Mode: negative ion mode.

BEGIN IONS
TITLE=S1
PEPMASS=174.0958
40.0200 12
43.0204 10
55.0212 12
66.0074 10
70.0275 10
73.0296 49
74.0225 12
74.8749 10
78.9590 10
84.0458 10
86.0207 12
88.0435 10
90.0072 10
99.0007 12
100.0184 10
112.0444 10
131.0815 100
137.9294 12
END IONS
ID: Small ions: 43.0204 C2H3O-, 40.0200 C2H2N-. Observed at 6.2 min.

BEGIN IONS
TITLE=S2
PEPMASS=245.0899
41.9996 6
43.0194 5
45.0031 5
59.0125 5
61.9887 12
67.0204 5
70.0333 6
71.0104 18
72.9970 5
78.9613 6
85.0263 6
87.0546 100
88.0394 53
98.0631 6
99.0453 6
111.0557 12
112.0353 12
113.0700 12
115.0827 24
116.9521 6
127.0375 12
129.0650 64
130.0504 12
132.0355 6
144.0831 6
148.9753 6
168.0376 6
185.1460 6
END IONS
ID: Small ions: 144.0831 C10H10N-, 43.0194 C2H3O-. Observed at 6.1 min.

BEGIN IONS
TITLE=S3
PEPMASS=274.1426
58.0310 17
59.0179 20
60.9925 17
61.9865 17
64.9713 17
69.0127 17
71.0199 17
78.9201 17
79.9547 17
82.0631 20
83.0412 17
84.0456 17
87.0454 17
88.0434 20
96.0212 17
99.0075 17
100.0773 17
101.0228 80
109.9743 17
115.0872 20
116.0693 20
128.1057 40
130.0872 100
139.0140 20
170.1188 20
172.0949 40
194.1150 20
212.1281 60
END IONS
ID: Small ions: 115.0872 C5H11N2O-, 87.0454 C4H7O2-, 58.0310 C2H4NO-. Observed at 6.1 min.

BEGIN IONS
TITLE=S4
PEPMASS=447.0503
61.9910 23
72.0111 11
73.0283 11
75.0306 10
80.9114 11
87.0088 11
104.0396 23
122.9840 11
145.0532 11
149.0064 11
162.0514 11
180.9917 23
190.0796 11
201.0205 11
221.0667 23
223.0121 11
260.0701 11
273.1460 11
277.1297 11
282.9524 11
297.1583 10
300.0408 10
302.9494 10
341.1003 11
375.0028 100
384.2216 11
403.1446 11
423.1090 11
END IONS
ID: Small ions: 87.0088 C3H3O3-, 72.0111 C2H2NO2-. Observed at 6.2 min.

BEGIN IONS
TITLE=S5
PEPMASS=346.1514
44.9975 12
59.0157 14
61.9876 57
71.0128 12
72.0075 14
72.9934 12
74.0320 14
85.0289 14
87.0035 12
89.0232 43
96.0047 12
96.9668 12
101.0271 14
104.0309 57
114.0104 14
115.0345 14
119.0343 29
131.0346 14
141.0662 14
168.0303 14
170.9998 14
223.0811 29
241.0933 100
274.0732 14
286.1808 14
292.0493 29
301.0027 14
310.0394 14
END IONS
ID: Small ions: 72.9934 C2HO3-, 71.0128 C3H3O2-, 59.0157 C2H3O2-. Observed at 6.0 min.

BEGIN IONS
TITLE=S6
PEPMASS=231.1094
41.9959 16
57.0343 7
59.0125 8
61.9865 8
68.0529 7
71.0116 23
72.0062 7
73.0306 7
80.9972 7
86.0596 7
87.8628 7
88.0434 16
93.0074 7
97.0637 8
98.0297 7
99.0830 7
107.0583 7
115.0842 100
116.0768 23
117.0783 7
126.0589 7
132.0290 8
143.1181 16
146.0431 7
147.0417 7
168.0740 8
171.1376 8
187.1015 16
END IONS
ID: Small ions: 73.0306 C3H5O2-, 57.0343 C3H5O-. Observed at 6.1 min.

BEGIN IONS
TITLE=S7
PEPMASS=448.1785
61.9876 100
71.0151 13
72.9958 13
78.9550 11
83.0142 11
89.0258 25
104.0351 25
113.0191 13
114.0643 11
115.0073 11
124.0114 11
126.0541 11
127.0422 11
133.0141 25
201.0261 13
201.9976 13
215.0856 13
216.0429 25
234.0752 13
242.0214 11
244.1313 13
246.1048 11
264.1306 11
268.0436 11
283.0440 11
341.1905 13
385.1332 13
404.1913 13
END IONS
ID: Neutral losses: CO2 to 404.1913. Small ions: 104.0351 C3H6NO3-, 71.0151 C3H3O2-. Observed at 6.0 min.

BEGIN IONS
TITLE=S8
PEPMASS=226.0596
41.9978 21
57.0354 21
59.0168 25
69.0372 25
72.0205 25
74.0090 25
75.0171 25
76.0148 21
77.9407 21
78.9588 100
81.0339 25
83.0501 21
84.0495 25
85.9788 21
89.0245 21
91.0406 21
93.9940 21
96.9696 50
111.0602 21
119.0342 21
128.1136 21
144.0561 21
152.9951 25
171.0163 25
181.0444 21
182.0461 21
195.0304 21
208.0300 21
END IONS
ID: Small ions: 91.0406 C3H7O3-, 89.0245 C3H5O3-, 57.0354 C3H5O-. Often a marker: 89.0245 (lactate); isomers are possible. Observed at 6.1 min.

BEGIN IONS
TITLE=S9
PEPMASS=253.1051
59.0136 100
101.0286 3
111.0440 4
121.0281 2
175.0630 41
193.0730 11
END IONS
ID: Small ions: 59.0136 C2H3O2-. Observed at 6.0 min.

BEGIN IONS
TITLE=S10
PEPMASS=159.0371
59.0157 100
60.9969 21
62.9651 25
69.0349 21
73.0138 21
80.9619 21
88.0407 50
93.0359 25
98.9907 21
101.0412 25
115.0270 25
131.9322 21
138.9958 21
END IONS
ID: Small ions: 88.0407 C3H6NO2-. Observed at 6.1 min.

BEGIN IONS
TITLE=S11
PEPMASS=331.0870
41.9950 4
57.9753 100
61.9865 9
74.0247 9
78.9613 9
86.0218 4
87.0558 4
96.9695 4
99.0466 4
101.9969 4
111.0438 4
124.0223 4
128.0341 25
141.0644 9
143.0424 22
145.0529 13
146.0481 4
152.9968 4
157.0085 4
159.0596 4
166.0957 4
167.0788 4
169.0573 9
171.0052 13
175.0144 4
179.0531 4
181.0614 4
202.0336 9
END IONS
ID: Small ions: 74.0247 C2H4NO2-. Ranked ion formulas (unconfirmed): C15H15N4O3S- (score 0.09, explains 81%). Observed at 6.0 min.

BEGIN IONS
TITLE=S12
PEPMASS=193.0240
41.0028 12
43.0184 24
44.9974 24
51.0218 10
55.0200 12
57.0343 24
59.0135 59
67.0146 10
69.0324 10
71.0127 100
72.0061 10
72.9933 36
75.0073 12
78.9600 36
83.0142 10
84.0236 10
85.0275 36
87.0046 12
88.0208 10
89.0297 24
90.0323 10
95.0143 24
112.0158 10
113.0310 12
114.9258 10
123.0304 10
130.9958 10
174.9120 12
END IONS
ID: Tentative composition C8H5N2O4-. Observed at 6.1 min.

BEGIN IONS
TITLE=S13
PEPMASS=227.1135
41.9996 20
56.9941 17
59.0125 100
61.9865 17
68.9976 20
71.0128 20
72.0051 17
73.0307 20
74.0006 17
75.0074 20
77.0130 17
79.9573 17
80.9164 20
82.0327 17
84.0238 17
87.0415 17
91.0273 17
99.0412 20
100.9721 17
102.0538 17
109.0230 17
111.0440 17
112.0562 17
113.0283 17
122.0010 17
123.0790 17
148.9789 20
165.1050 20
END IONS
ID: Small ions: 73.0307 C3H5O2-. Ranked ion formulas (unconfirmed): C9H15N4O3- (score 0.19, explains 54%). Observed at 6.0 min.

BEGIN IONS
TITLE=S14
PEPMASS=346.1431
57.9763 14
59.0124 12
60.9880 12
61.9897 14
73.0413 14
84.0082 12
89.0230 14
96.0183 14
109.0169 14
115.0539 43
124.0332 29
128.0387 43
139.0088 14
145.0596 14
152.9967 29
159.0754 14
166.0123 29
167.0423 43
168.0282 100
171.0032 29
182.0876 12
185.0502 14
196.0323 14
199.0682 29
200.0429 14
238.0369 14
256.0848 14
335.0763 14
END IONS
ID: Small ions: 84.0082 C3H2NO2-, 73.0413 C2H5N2O-. Observed at 6.1 min.

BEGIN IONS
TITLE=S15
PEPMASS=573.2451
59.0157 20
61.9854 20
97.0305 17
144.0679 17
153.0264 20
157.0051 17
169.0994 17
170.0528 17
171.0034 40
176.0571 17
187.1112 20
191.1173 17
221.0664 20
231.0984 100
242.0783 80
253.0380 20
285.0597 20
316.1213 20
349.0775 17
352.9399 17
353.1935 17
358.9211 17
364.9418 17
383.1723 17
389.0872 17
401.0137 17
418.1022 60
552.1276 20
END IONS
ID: Small ions: 144.0679 C6H10NO3-, 59.0157 C2H3O2-. Observed at 6.1 min.

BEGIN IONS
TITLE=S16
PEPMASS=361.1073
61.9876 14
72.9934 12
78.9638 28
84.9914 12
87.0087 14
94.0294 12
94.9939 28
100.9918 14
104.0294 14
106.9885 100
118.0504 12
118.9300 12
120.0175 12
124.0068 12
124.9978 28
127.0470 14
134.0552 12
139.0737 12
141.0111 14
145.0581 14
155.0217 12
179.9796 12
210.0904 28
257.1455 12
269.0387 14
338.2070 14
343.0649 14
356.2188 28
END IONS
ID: Small ions: 118.0504 C4H8NO3-, 87.0087 C3H3O3-, 72.9934 C2HO3-. Observed at 6.0 min.

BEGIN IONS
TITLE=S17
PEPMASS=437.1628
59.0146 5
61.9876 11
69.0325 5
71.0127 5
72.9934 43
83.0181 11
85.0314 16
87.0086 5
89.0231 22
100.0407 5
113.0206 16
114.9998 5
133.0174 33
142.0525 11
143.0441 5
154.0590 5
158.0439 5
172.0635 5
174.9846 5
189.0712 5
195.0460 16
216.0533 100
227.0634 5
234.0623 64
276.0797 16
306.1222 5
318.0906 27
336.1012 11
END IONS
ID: Small ions: 87.0086 C3H3O3-, 85.0314 C4H5O2-, 72.9934 C2HO3-, 59.0146 C2H3O2-. Observed at 6.0 min.

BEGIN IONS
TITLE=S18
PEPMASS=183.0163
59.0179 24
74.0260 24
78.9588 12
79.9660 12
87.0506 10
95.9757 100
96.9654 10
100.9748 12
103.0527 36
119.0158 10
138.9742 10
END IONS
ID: Neutral losses: HPO3 to 103.0527. Observed at 6.1 min.

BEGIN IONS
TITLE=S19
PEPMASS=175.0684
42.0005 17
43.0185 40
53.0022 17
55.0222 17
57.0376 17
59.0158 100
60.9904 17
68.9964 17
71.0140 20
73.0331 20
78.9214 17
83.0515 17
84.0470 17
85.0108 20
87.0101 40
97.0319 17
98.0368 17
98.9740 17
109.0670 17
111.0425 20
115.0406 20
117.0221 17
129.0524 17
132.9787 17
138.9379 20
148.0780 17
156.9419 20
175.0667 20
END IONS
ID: Small ions: 84.0470 C4H6NO-. Observed at 6.0 min.

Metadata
Source: Haliotis discus hannai
MS platform: ABI Sciex 5600 TripleTOF
Treatment: 31 °C acute heat for 3 hours
Material: hepatopancreas
Method: negative ion mode, HILIC
Acclimation: 30 °C for 62 days
This injection: chromatography: HILIC; Acquity UPLC BEH Amide (100 x 2.1mm, 1.7µm); heat exposure: group H exposure to 31°C for 3hours
Study: Metabolomics Adaptation of Juvenile Pacific Abalone Haliotis discus hannai to Heat Stress
